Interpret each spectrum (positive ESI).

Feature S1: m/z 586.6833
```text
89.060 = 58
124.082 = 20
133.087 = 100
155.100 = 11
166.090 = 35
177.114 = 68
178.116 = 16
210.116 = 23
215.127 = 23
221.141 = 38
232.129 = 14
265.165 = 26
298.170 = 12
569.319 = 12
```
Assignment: Low-mass fragments fit 89.060 C4H9O2+. Often a marker: 89.060 (polyethylene glycol unit); isomers are possible. It comes off at 3.9 min.

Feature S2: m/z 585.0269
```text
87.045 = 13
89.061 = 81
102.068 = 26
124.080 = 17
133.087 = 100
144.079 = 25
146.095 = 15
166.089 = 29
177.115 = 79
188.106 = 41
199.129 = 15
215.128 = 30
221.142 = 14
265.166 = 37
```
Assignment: Low-mass fragments fit 87.045 C4H7O2+. It comes off at 3.9 min.

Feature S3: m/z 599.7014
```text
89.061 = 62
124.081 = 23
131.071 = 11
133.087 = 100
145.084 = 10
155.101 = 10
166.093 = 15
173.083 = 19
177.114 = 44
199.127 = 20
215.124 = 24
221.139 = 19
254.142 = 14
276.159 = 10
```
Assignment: Not annotated. It comes off at 3.9 min.

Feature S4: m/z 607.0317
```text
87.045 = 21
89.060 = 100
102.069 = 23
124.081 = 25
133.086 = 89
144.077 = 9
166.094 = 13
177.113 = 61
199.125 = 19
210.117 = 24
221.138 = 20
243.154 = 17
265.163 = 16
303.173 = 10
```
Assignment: Low-mass fragments fit 89.060 C4H9O2+, 87.045 C4H7O2+. Often a marker: 89.060 (polyethylene glycol unit); isomers are possible. It comes off at 3.9 min.

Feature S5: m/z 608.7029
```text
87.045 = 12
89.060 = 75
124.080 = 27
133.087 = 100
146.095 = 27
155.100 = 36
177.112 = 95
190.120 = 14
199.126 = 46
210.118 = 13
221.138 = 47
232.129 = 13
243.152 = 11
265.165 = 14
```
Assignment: Low-mass fragments fit 89.060 C4H9O2+. Often a marker: 89.060 (polyethylene glycol unit); isomers are possible. It comes off at 3.9 min.

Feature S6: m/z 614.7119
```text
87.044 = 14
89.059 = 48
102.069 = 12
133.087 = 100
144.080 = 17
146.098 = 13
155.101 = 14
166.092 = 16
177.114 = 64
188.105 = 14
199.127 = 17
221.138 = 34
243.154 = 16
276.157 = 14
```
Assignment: Low-mass fragments fit 144.080 C10H10N+, 89.059 C4H9O2+, 87.044 C4H7O2+. Often a marker: 89.059 (polyethylene glycol unit); isomers are possible. It comes off at 3.9 min.

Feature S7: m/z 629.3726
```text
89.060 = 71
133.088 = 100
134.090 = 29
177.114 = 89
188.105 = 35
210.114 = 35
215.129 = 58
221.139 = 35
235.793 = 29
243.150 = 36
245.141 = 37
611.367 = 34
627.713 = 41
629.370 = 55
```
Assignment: Ion formula probably C29H57O14+. This scan alone may not settle the call. Much of the strong signal is not assigned to this ion. It comes off at 3.9 min.

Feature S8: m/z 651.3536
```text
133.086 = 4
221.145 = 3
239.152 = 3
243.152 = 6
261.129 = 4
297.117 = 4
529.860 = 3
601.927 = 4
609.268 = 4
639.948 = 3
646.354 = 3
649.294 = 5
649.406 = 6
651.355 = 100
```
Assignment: Ion formula probably C29H56NaO14+. Another ion of the same compound would help confirm this. It comes off at 3.9 min.

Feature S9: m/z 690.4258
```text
87.047 = 7
89.060 = 26 C4H9O2+
133.085 = 16
161.121 = 5
177.107 = 6
215.128 = 70 C11H19O4+
216.129 = 11
259.154 = 18 C13H23O5+
265.162 = 5
303.179 = 23 C15H27O6+
347.197 = 6
655.396 = 9
673.408 = 11
690.425 = 100 C31H64NO15+ (precursor)
```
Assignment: C31H64NO15+; most likely C31H60O15 as [M+NH4]+. No structure assigned. This scan alone may not settle the call. It comes off at 4.0 min.
Candidates for C31H60O15 [M+NH4]+, with the chance of each: O=C(O)CCCCCCCC(=O)OCCOCCOCCOCCOCCOCCOCCOCCOCCOCCOCCO (in silico): 0.16 | other: 0.84

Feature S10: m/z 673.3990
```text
97.102 = 8
108.093 = 8
179.126 = 9 C8H19O4+
197.121 = 9
215.128 = 100 C11H19O4+
216.128 = 21
221.135 = 12
303.188 = 15
347.204 = 8 C17H31O7+
458.433 = 9
460.998 = 8
553.286 = 8
655.387 = 32 C31H59O14+ (loss of H2O)
662.330 = 8
```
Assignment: Ion formula probably C31H61O15+. This scan alone may not settle the call. It comes off at 4.0 min.
Candidates for C31H60O15 [M+H]+, with the chance of each: C#CCOCCOCCOCCOCCOCCOCCOCCOCCOCCOCCOCCOCCOCCOCCO: 0.10 | other: 0.90

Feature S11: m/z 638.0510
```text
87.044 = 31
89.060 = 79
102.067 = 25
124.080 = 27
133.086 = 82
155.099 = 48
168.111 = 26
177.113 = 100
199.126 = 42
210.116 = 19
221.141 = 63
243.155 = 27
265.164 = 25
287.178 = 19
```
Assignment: Low-mass fragments fit 89.060 C4H9O2+, 87.044 C4H7O2+. Often a marker: 89.060 (polyethylene glycol unit); isomers are possible. It comes off at 4.0 min.

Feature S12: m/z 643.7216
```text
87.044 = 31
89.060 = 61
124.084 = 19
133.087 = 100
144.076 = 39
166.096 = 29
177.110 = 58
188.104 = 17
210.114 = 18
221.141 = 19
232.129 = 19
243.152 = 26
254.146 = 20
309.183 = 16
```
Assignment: Low-mass fragments fit 144.076 C5H10N3O2+, 89.060 C4H9O2+, 87.044 C4H7O2+. Often a marker: 89.060 (polyethylene glycol unit); isomers are possible. It comes off at 4.0 min.

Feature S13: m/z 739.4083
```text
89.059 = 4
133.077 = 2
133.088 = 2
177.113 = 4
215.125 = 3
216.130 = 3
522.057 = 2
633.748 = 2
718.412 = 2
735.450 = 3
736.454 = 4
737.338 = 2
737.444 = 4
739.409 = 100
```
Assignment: Ion formula C33H64NaO16+; adduct and structure open. Another ion of the same compound would help confirm this. It comes off at 4.0 min.

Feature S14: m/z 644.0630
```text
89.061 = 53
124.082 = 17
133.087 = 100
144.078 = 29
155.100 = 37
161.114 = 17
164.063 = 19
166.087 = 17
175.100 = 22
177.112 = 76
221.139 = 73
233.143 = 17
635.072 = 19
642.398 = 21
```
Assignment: Unknown. It comes off at 4.0 min.

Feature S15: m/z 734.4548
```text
87.044 = 6 C4H7O2+
89.061 = 14
133.087 = 6
215.128 = 100 C11H19O4+
216.137 = 9 C14H18NO+
259.154 = 21 C13H23O5+
260.157 = 6
261.104 = 6
303.185 = 18
347.199 = 12 C24H27O2+
390.734 = 8
717.429 = 7 C33H65O16+ (loss of NH3)
720.440 = 6 C32H66NO16+ (loss of CH2)
734.453 = 87 C33H68NO16+ (precursor)
```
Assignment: C33H68NO16+; most likely C33H64O16 as [M+NH4]+. No structure assigned. This scan alone may not settle the call. It comes off at 4.0 min.
Candidates for C33H64O16 [M+NH4]+, with the chance of each: O=C(O)CCCCCCCC(=O)OCCOCCOCCOCCOCCOCCOCCOCCOCCOCCOCCOCCO (in silico): 0.16 | other: 0.84

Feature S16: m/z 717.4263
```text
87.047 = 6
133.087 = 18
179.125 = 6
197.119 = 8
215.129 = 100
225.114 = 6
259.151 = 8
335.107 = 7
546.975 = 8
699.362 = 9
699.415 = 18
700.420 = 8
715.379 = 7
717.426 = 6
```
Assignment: Ion formula probably C33H65O16+. This scan alone may not settle the call. It comes off at 4.0 min.

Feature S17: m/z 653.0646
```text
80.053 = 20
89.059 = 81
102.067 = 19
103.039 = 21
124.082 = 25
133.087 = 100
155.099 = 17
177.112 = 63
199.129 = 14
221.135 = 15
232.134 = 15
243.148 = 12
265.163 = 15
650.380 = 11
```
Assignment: Low-mass fragments fit 103.039 C4H7O3+, 89.059 C4H9O2+. Often a marker: 89.059 (polyethylene glycol unit); isomers are possible. It comes off at 4.0 min.

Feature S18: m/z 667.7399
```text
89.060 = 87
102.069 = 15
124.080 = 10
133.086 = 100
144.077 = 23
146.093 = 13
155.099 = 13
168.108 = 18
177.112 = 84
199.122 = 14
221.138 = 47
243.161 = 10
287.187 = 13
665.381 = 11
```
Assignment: Low-mass fragments fit 89.060 C4H9O2+. Often a marker: 89.060 (polyethylene glycol unit); isomers are possible. It comes off at 4.0 min.

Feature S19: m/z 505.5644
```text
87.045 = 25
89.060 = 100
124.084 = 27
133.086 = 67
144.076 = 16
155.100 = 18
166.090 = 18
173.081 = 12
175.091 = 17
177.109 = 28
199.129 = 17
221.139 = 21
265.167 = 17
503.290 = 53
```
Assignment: Low-mass fragments fit 144.076 C5H10N3O2+, 89.060 C4H9O2+, 87.045 C4H7O2+. Often a marker: 89.060 (polyethylene glycol unit); isomers are possible. It comes off at 4.0 min.

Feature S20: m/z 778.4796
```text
89.061 = 8
133.088 = 7
163.029 = 6
177.111 = 6
197.120 = 7
215.101 = 8
215.128 = 90 C11H19O4+
216.137 = 8 C14H18NO+
259.152 = 14 C13H23O5+
303.181 = 11 C15H27O6+
347.214 = 6
761.444 = 10
776.468 = 6
778.475 = 100
```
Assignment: C35H72NO17+; most likely C35H68O17 as [M+NH4]+. No structure assigned. This scan alone may not settle the call. It comes off at 4.0 min.
Candidates for C35H68O17 [M+NH4]+, with the chance of each: O=C(O)CCCCCCCC(=O)OCCOCCOCCOCCOCCOCCOCCOCCOCCOCCOCCOCCOCCO (in silico): 0.16 | other: 0.84

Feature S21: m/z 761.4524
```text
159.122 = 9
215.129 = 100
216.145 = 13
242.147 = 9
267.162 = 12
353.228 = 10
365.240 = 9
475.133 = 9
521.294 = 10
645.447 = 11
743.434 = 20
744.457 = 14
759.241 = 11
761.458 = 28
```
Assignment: Ion formula probably C35H69O17+. This scan alone may not settle the call. It comes off at 4.0 min.

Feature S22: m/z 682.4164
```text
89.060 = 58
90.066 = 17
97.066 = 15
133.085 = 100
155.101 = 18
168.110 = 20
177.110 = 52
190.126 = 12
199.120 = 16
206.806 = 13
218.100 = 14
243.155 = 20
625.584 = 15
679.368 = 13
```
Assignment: Ion formula probably C36H60NO11+. This scan alone may not settle the call. It comes off at 4.0 min.

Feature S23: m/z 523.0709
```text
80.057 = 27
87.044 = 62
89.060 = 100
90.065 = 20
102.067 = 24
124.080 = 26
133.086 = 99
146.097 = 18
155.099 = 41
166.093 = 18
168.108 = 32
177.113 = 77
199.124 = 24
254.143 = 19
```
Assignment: Low-mass fragments fit 146.097 C10H12N+, 89.060 C4H9O2+, 87.044 C4H7O2+. Often a marker: 89.060 (polyethylene glycol unit); isomers are possible. It comes off at 4.0 min.

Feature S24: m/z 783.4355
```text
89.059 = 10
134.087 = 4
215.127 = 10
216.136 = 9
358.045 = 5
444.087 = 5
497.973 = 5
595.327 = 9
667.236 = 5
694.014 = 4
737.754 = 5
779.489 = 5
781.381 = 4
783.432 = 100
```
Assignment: Ion formula probably C35H68NaO17+. Another ion of the same compound would help confirm this. It comes off at 4.0 min.

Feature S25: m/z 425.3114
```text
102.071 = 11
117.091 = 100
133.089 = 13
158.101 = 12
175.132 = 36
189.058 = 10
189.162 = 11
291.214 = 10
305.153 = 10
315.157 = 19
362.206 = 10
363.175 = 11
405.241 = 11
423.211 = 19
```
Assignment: Tentatively PPG (7), CC(O)COC(C)COC(C)COC(C)COC(C)COC(C)COC(C)CO (C21H44O8, [M+H]+). It comes off at 4.1 min.

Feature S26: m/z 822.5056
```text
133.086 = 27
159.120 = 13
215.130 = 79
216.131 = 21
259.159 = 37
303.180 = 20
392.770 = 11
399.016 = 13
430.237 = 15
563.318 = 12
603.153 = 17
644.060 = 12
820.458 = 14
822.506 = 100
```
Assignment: Ion formula C37H76NO18+; adduct and structure open. This scan alone may not settle the call. It comes off at 4.1 min.

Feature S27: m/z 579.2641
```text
87.046 = 14
89.060 = 20 C4H9O2+
133.086 = 19
155.071 = 37
173.084 = 32
174.088 = 13
217.107 = 100 C10H17O5+
235.117 = 16 C10H19O6+
309.171 = 13
345.156 = 14 C16H25O8+
389.183 = 14
433.205 = 28 C20H33O10+
561.261 = 27
577.320 = 33
```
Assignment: Ion formula probably C26H43O14+. This scan alone may not settle the call. It comes off at 4.1 min.
Candidates for C26H42O14 [M+H]+, with the chance of each: O=C(O)CCCCC(=O)OCCOCCOC(=O)CCCCC(=O)OCCOCCOC(=O)CCCCC(=O)O (in silico): 0.11 | other: 0.89

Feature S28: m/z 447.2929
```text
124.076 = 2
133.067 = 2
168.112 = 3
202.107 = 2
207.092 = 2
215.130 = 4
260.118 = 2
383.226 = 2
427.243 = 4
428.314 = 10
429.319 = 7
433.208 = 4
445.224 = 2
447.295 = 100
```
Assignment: Ion formula probably C21H44NaO8+. Another ion of the same compound would help confirm this. It comes off at 4.1 min.

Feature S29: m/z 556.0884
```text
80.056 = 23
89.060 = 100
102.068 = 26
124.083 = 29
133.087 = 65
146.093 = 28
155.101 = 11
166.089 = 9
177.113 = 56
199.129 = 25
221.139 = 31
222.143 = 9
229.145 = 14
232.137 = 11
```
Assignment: Low-mass fragments fit 89.060 C4H9O2+. Often a marker: 89.060 (polyethylene glycol unit); isomers are possible. It comes off at 4.1 min.

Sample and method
Sample origin: Homo sapiens
Mass spectrometer: maXis impact HD
Sample: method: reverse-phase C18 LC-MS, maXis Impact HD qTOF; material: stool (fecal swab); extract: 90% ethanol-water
Title: American Gut Phase 1 - Metabolomics
Accession: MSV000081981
